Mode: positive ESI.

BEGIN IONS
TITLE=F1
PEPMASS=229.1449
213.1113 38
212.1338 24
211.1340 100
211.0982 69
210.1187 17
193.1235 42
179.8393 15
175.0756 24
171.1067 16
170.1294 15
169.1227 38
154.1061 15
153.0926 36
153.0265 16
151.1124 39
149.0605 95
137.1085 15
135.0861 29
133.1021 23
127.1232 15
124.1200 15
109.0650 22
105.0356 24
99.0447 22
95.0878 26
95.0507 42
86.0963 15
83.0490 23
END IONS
Mass differences fit H2O to 211.1340, 2 H2O to 193.1235, C2H4O2 to 169.1227. Fragments with one fitting formula: 109.0650 C7H9O+, 86.0963 C5H12N+, 83.0490 C5H7O+. Often a marker: 86.0963 (leucine or isoleucine immonium); isomers are possible. No confident formula. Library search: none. It comes off at 2.1 min.

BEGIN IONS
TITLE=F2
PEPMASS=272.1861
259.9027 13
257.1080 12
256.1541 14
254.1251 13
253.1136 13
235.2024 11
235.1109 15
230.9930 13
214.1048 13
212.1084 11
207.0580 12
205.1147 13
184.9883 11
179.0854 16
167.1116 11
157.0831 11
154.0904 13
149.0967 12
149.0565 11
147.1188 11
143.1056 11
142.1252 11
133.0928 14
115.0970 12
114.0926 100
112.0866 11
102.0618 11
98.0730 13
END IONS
Tentative composition C14H26NO4+. Some main peaks are unassigned, so the spectrum may be mixed. It comes off at 1.2 min.

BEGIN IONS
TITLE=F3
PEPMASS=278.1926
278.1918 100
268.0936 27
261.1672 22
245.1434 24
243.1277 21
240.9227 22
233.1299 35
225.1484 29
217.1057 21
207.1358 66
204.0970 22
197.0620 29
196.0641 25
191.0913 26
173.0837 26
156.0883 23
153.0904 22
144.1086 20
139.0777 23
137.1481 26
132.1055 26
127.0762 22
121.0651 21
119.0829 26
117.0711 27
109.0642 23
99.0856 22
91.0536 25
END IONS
Fragments with one fitting formula: 91.0536 C7H7+. Often a marker: 91.0536 (benzyl or tropylium); isomers are possible. No confident formula. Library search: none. It comes off at 1.8 min.

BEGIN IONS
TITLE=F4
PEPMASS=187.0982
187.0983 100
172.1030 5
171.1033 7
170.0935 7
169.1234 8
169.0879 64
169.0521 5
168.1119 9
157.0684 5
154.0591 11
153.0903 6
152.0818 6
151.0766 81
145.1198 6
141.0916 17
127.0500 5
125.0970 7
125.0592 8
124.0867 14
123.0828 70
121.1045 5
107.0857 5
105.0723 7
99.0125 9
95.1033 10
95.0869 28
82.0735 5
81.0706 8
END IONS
Mass differences fit H2O to 169.0879, 2 H2O to 151.0766, CH2O2 to 141.0916. Fragments with one fitting formula: 107.0857 C8H11+. No confident formula. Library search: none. It comes off at 2.2 min.

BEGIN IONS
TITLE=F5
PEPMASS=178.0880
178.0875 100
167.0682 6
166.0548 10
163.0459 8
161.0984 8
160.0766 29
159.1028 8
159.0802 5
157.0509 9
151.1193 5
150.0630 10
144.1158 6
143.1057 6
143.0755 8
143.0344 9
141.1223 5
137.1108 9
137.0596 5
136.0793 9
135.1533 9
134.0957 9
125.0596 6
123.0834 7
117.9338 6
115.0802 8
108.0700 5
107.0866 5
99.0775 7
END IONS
Mass differences fit H2O to 160.0766. Fragments with one fitting formula: 125.0596 C7H9O2+. No confident formula. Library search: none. It comes off at 1.9 min.

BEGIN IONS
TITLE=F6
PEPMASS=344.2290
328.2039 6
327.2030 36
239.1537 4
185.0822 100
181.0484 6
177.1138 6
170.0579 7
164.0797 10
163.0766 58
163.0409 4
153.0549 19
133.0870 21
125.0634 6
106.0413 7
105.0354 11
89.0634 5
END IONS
Tentative composition C14H34NO8+. A better scan would help confirm this. It comes off at 2.2 min.

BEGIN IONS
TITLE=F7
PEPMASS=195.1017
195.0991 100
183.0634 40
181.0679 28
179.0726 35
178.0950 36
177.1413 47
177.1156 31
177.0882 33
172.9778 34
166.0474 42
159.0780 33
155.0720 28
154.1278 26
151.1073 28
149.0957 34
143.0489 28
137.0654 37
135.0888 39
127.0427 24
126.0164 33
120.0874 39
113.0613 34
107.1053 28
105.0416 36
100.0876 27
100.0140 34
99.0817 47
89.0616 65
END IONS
Mass differences fit CH2O2 to 149.0957. Fragments with one fitting formula: 149.0957 C10H13O+. No confident formula. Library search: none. It comes off at 1.7 min.

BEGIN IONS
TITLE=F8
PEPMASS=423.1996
367.1974 7
317.0679 5
292.0934 7
291.0877 44
273.0863 5
268.1559 5
261.1150 5
257.1005 6 C12H17O6+
239.0968 6
234.0977 5
233.0816 5
225.1120 53 C12H17O4+
225.0741 9 C11H13O5+
224.0998 12
223.0970 100 C12H15O4+
221.0803 5 C12H13O4+
211.0940 7 C9H16NaO4+
205.7677 5
185.0767 6 C7H14NaO4+
184.0761 6
183.0992 9 C8H16NaO3+
180.9898 7
169.0955 5
167.1070 5 C10H15O2+
165.0560 11
147.0478 8
139.0422 23
123.0451 11
END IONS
Tentative composition C20H32NaO8+. It comes off at 1.8 min.

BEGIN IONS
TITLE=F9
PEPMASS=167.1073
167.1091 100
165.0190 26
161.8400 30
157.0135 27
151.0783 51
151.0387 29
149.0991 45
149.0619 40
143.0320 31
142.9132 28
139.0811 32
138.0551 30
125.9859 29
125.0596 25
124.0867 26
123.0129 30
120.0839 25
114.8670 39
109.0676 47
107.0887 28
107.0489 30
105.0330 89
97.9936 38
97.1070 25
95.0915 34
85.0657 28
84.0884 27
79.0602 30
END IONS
Mass differences fit C3H6 to 125.0596. Fragments with one fitting formula: 125.0596 C7H9O2+, 107.0489 C7H7O+. No confident formula. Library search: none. It comes off at 1.2 min.

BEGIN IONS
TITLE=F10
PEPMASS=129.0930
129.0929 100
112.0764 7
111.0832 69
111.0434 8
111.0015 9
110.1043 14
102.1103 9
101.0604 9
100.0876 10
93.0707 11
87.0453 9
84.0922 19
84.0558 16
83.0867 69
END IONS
Mass differences fit C2H4 to 101.0604, 2 H2O to 93.0707, C3H6 to 87.0453, CH2O2 to 83.0867. No confident formula. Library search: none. It comes off at 2.0 min.

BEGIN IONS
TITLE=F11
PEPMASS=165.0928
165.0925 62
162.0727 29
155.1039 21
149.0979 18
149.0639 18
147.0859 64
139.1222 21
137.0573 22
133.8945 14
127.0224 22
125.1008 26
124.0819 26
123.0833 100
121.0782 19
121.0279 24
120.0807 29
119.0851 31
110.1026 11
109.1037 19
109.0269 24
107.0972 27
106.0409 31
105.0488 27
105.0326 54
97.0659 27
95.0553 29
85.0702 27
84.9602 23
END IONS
No confident formula. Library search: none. It comes off at 1.5 min.

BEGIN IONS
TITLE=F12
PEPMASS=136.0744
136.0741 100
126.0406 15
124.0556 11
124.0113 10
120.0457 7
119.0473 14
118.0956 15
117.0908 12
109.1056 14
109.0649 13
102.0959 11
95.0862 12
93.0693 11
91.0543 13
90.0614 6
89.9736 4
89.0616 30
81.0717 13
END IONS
Mass differences fit NH3 to 119.0473. Fragments with one fitting formula: 109.0649 C7H9O+, 93.0693 C7H9+, 91.0543 C7H7+. Often a marker: 91.0543 (benzyl or tropylium); isomers are possible. No confident formula. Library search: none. It comes off at 1.2 min.

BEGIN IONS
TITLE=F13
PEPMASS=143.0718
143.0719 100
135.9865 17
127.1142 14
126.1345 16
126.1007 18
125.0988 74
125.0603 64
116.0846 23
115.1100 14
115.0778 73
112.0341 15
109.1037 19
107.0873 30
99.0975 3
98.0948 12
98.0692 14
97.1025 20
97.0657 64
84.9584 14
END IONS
Mass differences fit H2O to 125.0603, CH2O2 to 97.0657. No confident formula. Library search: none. It comes off at 2.0 min.

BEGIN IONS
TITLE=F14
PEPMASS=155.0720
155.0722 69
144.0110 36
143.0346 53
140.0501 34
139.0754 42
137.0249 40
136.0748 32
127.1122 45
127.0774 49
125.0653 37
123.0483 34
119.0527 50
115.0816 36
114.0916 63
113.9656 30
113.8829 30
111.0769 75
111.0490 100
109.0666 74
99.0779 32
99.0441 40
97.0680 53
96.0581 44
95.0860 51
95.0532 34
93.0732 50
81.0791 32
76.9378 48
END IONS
Mass differences fit CO to 127.0774, CH2O2 to 109.0666. Fragments with one fitting formula: 99.0441 C5H7O2+, 95.0860 C7H11+. No confident formula. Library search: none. It comes off at 1.3 min.

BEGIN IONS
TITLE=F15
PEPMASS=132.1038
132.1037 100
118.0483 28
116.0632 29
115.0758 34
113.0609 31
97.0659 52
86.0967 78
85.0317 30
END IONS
Mass differences fit NH3 to 115.0758, H2O + NH3 to 97.0659, CH2O2 to 86.0967. Fragments with one fitting formula: 115.0758 C6H11O2+, 86.0967 C5H12N+. Often a marker: 86.0967 (leucine or isoleucine immonium); isomers are possible. No confident formula. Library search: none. It comes off at 1.6 min.

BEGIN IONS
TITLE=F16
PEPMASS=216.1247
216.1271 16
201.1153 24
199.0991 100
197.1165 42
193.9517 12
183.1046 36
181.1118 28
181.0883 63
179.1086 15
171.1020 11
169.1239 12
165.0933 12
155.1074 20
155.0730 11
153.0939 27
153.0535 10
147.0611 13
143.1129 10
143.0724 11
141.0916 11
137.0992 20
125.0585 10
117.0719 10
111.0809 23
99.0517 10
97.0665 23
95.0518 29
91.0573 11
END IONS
Mass differences fit CH3NO to 171.1020, C2H5NO2 to 141.0916. Fragments with one fitting formula: 111.0809 C7H11O+. No confident formula. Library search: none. It comes off at 2.0 min.

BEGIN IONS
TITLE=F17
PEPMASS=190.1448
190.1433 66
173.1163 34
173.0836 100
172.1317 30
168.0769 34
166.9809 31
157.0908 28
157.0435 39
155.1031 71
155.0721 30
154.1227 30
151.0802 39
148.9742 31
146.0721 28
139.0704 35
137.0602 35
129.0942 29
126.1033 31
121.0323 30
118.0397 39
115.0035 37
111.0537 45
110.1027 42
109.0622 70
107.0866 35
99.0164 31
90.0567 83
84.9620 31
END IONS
Mass differences fit NH3 to 173.1163, 2 H2O to 154.1227. No confident formula. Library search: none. It comes off at 1.7 min.

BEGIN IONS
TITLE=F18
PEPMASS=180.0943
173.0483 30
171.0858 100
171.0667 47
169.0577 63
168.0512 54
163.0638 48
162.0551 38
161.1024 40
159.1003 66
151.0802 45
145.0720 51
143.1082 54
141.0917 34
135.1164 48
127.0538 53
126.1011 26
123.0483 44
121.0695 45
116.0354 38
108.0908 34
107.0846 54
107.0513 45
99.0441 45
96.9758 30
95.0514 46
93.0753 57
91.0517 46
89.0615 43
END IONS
Fragments with one fitting formula: 135.1164 C10H15+, 127.0538 C10H7+, 107.0846 C8H11+. No confident formula. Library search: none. It comes off at 1.1 min.

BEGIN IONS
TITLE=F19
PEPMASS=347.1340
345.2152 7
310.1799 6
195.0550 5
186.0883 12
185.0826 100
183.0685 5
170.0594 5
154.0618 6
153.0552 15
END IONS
Ion C15H23O9+, likely [M+H]+ of C15H22O9; structure open. It comes off at 1.9 min.

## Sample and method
Source: Homo sapiens
Mass spectrometer: maXis
Preparation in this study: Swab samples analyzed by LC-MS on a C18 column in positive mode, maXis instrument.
Sample: material: skin swab, chest; method: C18 column, positive mode, maXis
Dataset: Surferbiome London
